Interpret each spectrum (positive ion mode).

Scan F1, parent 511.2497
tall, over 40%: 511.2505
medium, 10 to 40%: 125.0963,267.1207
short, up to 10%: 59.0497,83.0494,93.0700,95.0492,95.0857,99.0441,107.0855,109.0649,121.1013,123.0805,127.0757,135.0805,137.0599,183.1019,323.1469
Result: Ion formula probably C24H40NaO10+. Estimated probability 0.78. It comes off at 3.1 min.
Assigned peaks: 511.2505 = C24H40NaO10+ precursor; 323.1469 = C15H24NaO6+; 267.1207 = C12H20NaO5+; 183.1019 = C10H15O3+; 137.0599 = C8H9O2+; 135.0805 = C9H11O+; 127.0757 = C7H11O2+; 125.0963 = C8H13O+; 123.0805 = C8H11O+; 121.1013 = C9H13+; 109.0649 = C7H9O+; 107.0855 = C8H11+; 99.0441 = C5H7O2+; 95.0857 = C7H11+; 95.0492 = C6H7O+; 93.0700 = C7H9+; 83.0494 = C5H7O+; 59.0497 = C3H7O+

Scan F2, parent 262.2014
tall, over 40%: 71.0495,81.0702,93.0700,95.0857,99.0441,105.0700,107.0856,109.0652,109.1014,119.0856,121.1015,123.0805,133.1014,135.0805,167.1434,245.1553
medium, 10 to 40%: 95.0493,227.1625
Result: Ion formula probably C13H28NO4+. This ion alone may not settle the call. Estimated probability 0.85. It comes off at 3.1 min.
Assigned peaks: 167.1434 = C11H19O+ (C2H9NO3 lost); 135.0805 = C9H11O+; 133.1014 = C10H13+; 123.0805 = C8H11O+; 121.1015 = C9H13+; 119.0856 = C9H11+; 109.1014 = C8H13+; 109.0652 = C7H9O+; 107.0856 = C8H11+; 105.0700 = C8H9+; 99.0441 = C5H7O2+; 95.0857 = C7H11+; 95.0493 = C6H7O+; 93.0700 = C7H9+; 81.0702 = C6H9+; 71.0495 = C4H7O+

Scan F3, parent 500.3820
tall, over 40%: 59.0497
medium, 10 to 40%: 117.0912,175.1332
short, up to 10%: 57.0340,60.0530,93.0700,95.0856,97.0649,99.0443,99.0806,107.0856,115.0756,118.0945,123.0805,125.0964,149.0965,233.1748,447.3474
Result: Tentatively PPG (8), CC(O)COC(C)COC(C)COC(C)COC(C)COC(C)COC(C)COC(C)CO (C24H50O9, [M+NH4]+). Estimated probability 0.59. It comes off at 3.1 min.
Assigned peaks: 233.1748 = C12H25O4+; 175.1332 = C9H19O3+; 117.0912 = C6H13O2+; 99.0443 = C5H7O2+; 59.0497 = C3H7O+; 57.0340 = C3H5O+
Candidates for C24H50O9 [M+NH4]+, with the chance of each: PPG (8), CC(O)COC(C)COC(C)COC(C)COC(C)COC(C)COC(C)COC(C)CO (0.59); CC(O)COC(C)COC(C)COC(C)COCC(C)OCC(C)OCC(C)OCC(C)O (0.08); not listed (0.33)

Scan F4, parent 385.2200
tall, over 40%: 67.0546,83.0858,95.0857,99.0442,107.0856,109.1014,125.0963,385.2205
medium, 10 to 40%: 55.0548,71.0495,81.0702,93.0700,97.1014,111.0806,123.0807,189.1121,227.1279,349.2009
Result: Ion formula probably C20H33O7+. This ion alone may not settle the call. Estimated probability 0.89. It comes off at 3.1 min.
Assigned peaks: 385.2205 = C20H33O7+ precursor; 349.2009 = C20H29O5+ (2 H2O lost); 227.1279 = C12H19O4+; 189.1121 = C9H17O4+; 125.0963 = C8H13O+; 123.0807 = C8H11O+; 111.0806 = C7H11O+; 109.1014 = C8H13+; 107.0856 = C8H11+; 99.0442 = C5H7O2+; 97.1014 = C7H13+; 95.0857 = C7H11+; 93.0700 = C7H9+; 83.0858 = C6H11+; 81.0702 = C6H9+; 71.0495 = C4H7O+; 67.0546 = C5H7+; 55.0548 = C4H7+

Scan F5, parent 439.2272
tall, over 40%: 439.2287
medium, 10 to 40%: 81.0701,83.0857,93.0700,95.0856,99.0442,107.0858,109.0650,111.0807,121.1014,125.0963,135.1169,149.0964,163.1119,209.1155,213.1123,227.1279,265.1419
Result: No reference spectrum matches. No formula scored well. Fragments with one fitting formula: 135.1169 C10H15+, 121.1014 C9H13+, 107.0858 C8H11+, 95.0856 C7H11+, 93.0700 C7H9+, 83.0857 C6H11+, 81.0701 C6H9+. It comes off at 3.1 min.

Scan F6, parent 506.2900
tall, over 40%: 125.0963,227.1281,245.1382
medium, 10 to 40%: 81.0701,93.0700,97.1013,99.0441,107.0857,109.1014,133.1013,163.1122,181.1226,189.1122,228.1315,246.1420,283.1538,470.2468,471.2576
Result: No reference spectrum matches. No formula scored well. Fragments with one fitting formula: 133.1013 C10H13+, 109.1014 C8H13+, 107.0857 C8H11+, 97.1013 C7H13+, 93.0700 C7H9+, 81.0701 C6H9+. It comes off at 3.1 min.

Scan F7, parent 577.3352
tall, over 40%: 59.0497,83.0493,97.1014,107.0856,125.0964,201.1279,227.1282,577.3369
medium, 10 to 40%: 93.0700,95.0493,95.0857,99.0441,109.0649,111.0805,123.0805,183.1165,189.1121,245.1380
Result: The ion is C32H49O9+. A better scan would help confirm this. Estimated probability 0.93. It comes off at 3.1 min.
Assigned peaks: 577.3369 = C32H49O9+ precursor; 245.1380 = C12H21O5+; 227.1282 = C12H19O4+; 201.1279 = C14H17O+; 189.1121 = C9H17O4+; 183.1165 = C14H15+; 125.0964 = C8H13O+; 123.0805 = C8H11O+; 111.0805 = C7H11O+; 109.0649 = C7H9O+; 107.0856 = C8H11+; 99.0441 = C5H7O2+; 97.1014 = C7H13+; 95.0857 = C7H11+; 95.0493 = C6H7O+; 93.0700 = C7H9+; 83.0493 = C5H7O+; 59.0497 = C3H7O+

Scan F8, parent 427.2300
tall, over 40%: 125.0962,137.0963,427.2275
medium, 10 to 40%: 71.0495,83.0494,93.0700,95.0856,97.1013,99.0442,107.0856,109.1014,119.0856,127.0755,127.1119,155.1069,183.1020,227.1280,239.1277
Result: Likely formula C20H36O8 ([M+Na]+, ion C20H36NaO8+). This ion alone may not settle the call. Estimated probability 0.70. It comes off at 3.1 min.
Assigned peaks: 427.2275 = C20H36NaO8+ precursor; 239.1277 = C13H19O4+; 227.1280 = C12H19O4+; 183.1020 = C10H15O3+; 155.1069 = C9H15O2+; 137.0963 = C9H13O+; 127.1119 = C8H15O+; 127.0755 = C7H11O2+; 125.0962 = C8H13O+; 119.0856 = C9H11+; 109.1014 = C8H13+; 107.0856 = C8H11+; 99.0442 = C5H7O2+; 97.1013 = C7H13+; 95.0856 = C7H11+; 93.0700 = C7H9+; 83.0494 = C5H7O+; 71.0495 = C4H7O+

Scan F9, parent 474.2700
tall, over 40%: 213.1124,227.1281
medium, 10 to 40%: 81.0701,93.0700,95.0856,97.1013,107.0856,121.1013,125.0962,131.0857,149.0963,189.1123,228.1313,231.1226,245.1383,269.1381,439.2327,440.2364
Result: Ion formula probably C23H40NO9+. This ion alone may not settle the call. Estimated probability 0.55. It comes off at 3.1 min.
Assigned peaks: 439.2327 = C23H35O8+ (H2O + NH3 lost); 269.1381 = C14H21O5+; 245.1383 = C12H21O5+; 231.1226 = C11H19O5+; 227.1281 = C12H19O4+; 213.1124 = C11H17O4+; 189.1123 = C9H17O4+; 149.0963 = C10H13O+; 131.0857 = C10H11+; 125.0962 = C8H13O+; 121.1013 = C9H13+; 107.0856 = C8H11+; 97.1013 = C7H13+; 95.0856 = C7H11+; 93.0700 = C7H9+; 81.0701 = C6H9+

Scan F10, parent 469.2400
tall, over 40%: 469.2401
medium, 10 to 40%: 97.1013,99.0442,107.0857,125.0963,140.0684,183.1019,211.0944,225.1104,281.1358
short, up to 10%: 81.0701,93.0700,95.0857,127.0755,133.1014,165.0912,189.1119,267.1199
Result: Likely formula C22H38O9 ([M+Na]+, ion C22H38NaO9+). A better scan would help confirm this. Estimated probability 0.89. It comes off at 3.1 min.
Assigned peaks: 469.2401 = C22H38NaO9+ precursor; 281.1358 = C13H22NaO5+; 267.1199 = C12H20NaO5+; 225.1104 = C10H18NaO4+; 211.0944 = C9H16NaO4+; 189.1119 = C9H17O4+; 183.1019 = C10H15O3+; 165.0912 = C10H13O2+; 133.1014 = C10H13+; 127.0755 = C7H11O2+; 125.0963 = C8H13O+; 107.0857 = C8H11+; 99.0442 = C5H7O2+; 97.1013 = C7H13+; 95.0857 = C7H11+; 93.0700 = C7H9+; 81.0701 = C6H9+

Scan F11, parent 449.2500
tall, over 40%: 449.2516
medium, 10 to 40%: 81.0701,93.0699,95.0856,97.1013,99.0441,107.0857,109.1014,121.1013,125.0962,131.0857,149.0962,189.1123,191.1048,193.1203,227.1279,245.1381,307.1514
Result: Likely formula C23H38O7 ([M+Na]+, ion C23H38NaO7+). A better scan would help confirm this. Estimated probability 0.72. It comes off at 3.1 min.
Assigned peaks: 449.2516 = C23H38NaO7+ precursor; 307.1514 = C15H24NaO5+; 245.1381 = C12H21O5+; 227.1279 = C12H19O4+; 193.1203 = C10H18NaO2+; 191.1048 = C10H16NaO2+; 189.1123 = C9H17O4+; 149.0962 = C10H13O+; 131.0857 = C10H11+; 125.0962 = C8H13O+; 121.1013 = C9H13+; 109.1014 = C8H13+; 107.0857 = C8H11+; 99.0441 = C5H7O2+; 97.1013 = C7H13+; 95.0856 = C7H11+; 93.0699 = C7H9+; 81.0701 = C6H9+

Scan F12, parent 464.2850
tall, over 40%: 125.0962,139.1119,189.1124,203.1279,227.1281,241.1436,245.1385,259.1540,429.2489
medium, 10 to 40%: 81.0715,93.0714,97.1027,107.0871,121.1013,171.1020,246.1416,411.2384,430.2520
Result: Ion formula probably C22H42NO9+. It comes off at 3.1 min.
Assigned peaks: 429.2489 = C22H37O8+ (H2O + NH3 lost); 411.2384 = C22H35O7+ (2 H2O + NH3 lost); 259.1540 = C13H23O5+; 245.1385 = C12H21O5+; 241.1436 = C13H21O4+; 227.1281 = C12H19O4+; 203.1279 = C10H19O4+; 189.1124 = C9H17O4+; 171.1020 = C9H15O3+; 139.1119 = C9H15O+; 125.0962 = C8H13O+; 121.1013 = C9H13+

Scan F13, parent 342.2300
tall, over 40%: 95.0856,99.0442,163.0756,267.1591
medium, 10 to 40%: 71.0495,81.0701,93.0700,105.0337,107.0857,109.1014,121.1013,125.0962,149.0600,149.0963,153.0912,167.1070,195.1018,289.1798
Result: Likely formula C18H28O5 ([M+NH4]+, ion C18H32NO5+). A better scan would help confirm this. Estimated probability 0.82. It comes off at 3.2 min.
Assigned peaks: 289.1798 = C18H25O3+ (2 H2O + NH3 lost); 267.1591 = C15H23O4+ (C3H9NO lost); 195.1018 = C11H15O3+; 167.1070 = C10H15O2+; 163.0756 = C10H11O2+; 153.0912 = C9H13O2+; 149.0963 = C10H13O+; 149.0600 = C9H9O2+; 125.0962 = C8H13O+; 121.1013 = C9H13+; 109.1014 = C8H13+; 107.0857 = C8H11+; 105.0337 = C7H5O+; 99.0442 = C5H7O2+; 95.0856 = C7H11+; 93.0700 = C7H9+; 81.0701 = C6H9+; 71.0495 = C4H7O+

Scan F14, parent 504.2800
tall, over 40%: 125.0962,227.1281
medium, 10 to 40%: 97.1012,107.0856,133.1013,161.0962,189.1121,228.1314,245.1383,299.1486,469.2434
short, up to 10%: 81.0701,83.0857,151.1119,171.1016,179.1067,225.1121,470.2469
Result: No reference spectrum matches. Formula candidates: C24H42NO10+ 0.50. Mass differences fit H2O + NH3 to 469.2434. Fragments with one fitting formula: 133.1013 C10H13+, 107.0856 C8H11+, 97.1012 C7H13+, 83.0857 C6H11+, 81.0701 C6H9+. It comes off at 3.2 min.

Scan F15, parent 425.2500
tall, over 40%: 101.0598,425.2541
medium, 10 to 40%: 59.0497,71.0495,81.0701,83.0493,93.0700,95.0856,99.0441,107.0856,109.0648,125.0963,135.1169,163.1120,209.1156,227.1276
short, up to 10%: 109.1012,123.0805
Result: Ion formula probably C21H38NaO7+. A better scan would help confirm this. Estimated probability 0.72. It comes off at 3.2 min.
Assigned peaks: 425.2541 = C21H38NaO7+ precursor; 227.1276 = C12H19O4+; 209.1156 = C10H18NaO3+; 163.1120 = C11H15O+; 135.1169 = C10H15+; 125.0963 = C8H13O+; 123.0805 = C8H11O+; 109.1012 = C8H13+; 109.0648 = C7H9O+; 107.0856 = C8H11+; 101.0598 = C5H9O2+; 99.0441 = C5H7O2+; 95.0856 = C7H11+; 93.0700 = C7H9+; 83.0493 = C5H7O+; 81.0701 = C6H9+; 71.0495 = C4H7O+; 59.0497 = C3H7O+

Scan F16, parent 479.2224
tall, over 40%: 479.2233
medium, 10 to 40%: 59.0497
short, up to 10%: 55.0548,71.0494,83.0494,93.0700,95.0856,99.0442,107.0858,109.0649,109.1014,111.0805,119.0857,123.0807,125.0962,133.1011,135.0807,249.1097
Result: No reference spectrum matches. Formula candidates: C32H31O4+ 0.33; C20H35N2O11+ 0.17. Fragments with one fitting formula: 133.1011 C10H13+, 119.0857 C9H11+, 109.1014 C8H13+, 107.0858 C8H11+, 95.0856 C7H11+, 93.0700 C7H9+, 59.0497 C3H7O+, 55.0548 C4H7+. It comes off at 3.2 min.

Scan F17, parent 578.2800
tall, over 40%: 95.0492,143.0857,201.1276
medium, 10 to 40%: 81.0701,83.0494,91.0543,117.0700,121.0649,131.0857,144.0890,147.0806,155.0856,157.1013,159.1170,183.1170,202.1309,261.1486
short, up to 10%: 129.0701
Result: Likely formula C26H40O13 ([M+NH4]+, ion C26H44NO13+). Estimated probability 0.88. It comes off at 3.2 min.
Assigned peaks: 261.1486 = C16H21O3+; 201.1276 = C14H17O+; 183.1170 = C14H15+; 159.1170 = C12H15+; 157.1013 = C12H13+; 155.0856 = C12H11+; 147.0806 = C10H11O+; 143.0857 = C11H11+; 131.0857 = C10H11+; 129.0701 = C10H9+; 121.0649 = C8H9O+; 117.0700 = C9H9+; 95.0492 = C6H7O+; 91.0543 = C7H7+; 83.0494 = C5H7O+; 81.0701 = C6H9+

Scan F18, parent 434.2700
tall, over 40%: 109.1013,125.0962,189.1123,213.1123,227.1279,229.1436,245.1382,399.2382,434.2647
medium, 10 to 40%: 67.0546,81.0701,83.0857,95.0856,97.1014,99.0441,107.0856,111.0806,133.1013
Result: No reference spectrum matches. No formula scored well. Fragments with one fitting formula: 133.1013 C10H13+, 109.1013 C8H13+, 107.0856 C8H11+, 97.1014 C7H13+, 95.0856 C7H11+, 83.0857 C6H11+, 81.0701 C6H9+, 67.0546 C5H7+. It comes off at 3.2 min.

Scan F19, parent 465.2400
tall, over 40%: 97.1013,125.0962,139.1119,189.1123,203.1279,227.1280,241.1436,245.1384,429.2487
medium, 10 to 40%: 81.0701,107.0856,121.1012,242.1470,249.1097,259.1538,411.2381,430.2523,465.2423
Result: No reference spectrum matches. No formula scored well. Fragments with one fitting formula: 121.1012 C9H13+, 107.0856 C8H11+, 97.1013 C7H13+, 81.0701 C6H9+. It comes off at 3.2 min.

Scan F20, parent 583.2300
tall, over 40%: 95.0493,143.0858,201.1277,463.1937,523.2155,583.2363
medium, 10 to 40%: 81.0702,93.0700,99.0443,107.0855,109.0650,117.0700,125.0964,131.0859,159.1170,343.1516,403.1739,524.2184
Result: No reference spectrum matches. No formula scored well. Fragments with one fitting formula: 159.1170 C12H15+, 143.0858 C11H11+, 131.0859 C10H11+, 117.0700 C9H9+, 107.0855 C8H11+, 93.0700 C7H9+, 81.0702 C6H9+. It comes off at 3.2 min.

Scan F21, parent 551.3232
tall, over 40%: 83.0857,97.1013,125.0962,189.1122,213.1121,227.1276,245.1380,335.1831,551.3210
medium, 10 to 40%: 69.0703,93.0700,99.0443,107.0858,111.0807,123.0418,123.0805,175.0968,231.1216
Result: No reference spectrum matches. No formula scored well. Fragments with one fitting formula: 107.0858 C8H11+, 97.1013 C7H13+, 93.0700 C7H9+, 83.0857 C6H11+, 69.0703 C5H9+. It comes off at 3.2 min.

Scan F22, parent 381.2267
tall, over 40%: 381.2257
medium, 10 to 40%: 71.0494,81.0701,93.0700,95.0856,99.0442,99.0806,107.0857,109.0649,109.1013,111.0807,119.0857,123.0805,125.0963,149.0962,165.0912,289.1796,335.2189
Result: Ion formula probably C21H33O6+. Estimated probability 0.64. It comes off at 3.2 min.
Assigned peaks: 381.2257 = C21H33O6+ precursor; 289.1796 = C18H25O3+ (C3H8O3 lost); 165.0912 = C10H13O2+; 149.0962 = C10H13O+; 125.0963 = C8H13O+; 123.0805 = C8H11O+; 119.0857 = C9H11+; 111.0807 = C7H11O+; 109.1013 = C8H13+; 109.0649 = C7H9O+; 107.0857 = C8H11+; 99.0806 = C6H11O+; 99.0442 = C5H7O2+; 95.0856 = C7H11+; 93.0700 = C7H9+; 81.0701 = C6H9+; 71.0494 = C4H7O+

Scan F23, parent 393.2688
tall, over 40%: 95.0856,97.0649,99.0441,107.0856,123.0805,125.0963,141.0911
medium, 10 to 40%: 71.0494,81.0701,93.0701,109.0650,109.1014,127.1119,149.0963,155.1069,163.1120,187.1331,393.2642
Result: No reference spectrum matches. Formula candidates: C17H37N4O6+ 0.33; C20H41O5S+ 0.09. Fragments with one fitting formula: 109.1014 C8H13+, 107.0856 C8H11+, 95.0856 C7H11+, 93.0701 C7H9+, 81.0701 C6H9+. It comes off at 3.2 min.

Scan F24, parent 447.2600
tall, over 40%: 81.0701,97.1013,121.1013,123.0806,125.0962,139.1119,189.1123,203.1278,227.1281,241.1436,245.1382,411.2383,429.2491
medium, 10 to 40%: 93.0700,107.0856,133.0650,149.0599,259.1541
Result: Ion formula probably C22H39O9+. It comes off at 3.2 min.
Assigned peaks: 429.2491 = C22H37O8+ (H2O lost); 411.2383 = C22H35O7+ (2 H2O lost); 259.1541 = C13H23O5+; 245.1382 = C12H21O5+; 241.1436 = C13H21O4+; 227.1281 = C12H19O4+; 203.1278 = C10H19O4+; 189.1123 = C9H17O4+; 149.0599 = C9H9O2+; 139.1119 = C9H15O+; 133.0650 = C9H9O+; 125.0962 = C8H13O+; 123.0806 = C8H11O+; 121.1013 = C9H13+; 107.0856 = C8H11+; 97.1013 = C7H13+; 93.0700 = C7H9+; 81.0701 = C6H9+

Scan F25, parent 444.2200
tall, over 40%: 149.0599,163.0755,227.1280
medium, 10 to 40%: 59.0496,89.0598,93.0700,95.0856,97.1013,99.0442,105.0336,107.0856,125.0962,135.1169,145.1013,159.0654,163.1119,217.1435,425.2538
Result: Ion formula probably C21H34NO9+. A better scan would help confirm this. Estimated probability 0.69. It comes off at 3.2 min.
Assigned peaks: 227.1280 = C12H19O4+; 217.1435 = C11H21O4+; 163.1119 = C11H15O+; 163.0755 = C10H11O2+; 159.0654 = C7H11O4+; 149.0599 = C9H9O2+; 145.1013 = C11H13+; 135.1169 = C10H15+; 125.0962 = C8H13O+; 107.0856 = C8H11+; 105.0336 = C7H5O+; 99.0442 = C5H7O2+; 97.1013 = C7H13+; 95.0856 = C7H11+; 93.0700 = C7H9+; 89.0598 = C4H9O2+; 59.0496 = C3H7O+

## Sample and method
Organism or sample type: Homo sapiens
Acquired on: Q Exactive
Extract: ethanol-water (9:1)
Material: arm skin swab
Time: day 6
Method: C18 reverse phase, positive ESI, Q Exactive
